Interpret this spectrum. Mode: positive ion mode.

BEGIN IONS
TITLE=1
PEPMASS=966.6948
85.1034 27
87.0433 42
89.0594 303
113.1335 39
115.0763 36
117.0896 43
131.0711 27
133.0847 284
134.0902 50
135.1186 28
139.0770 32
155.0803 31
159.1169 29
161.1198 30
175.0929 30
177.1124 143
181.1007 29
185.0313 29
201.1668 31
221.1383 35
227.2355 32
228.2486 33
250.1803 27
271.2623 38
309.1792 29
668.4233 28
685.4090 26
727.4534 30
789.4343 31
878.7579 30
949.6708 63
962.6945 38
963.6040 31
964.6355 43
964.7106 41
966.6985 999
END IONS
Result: Tentative composition C47H100NO18+. Elutes at 6.8 min.

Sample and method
Organism: Homo sapiens
Acquired on: maXis impact HD
Sample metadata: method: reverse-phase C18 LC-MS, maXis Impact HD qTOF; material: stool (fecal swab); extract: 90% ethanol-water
Project: American Gut Phase 1 - Metabolomics
MassIVE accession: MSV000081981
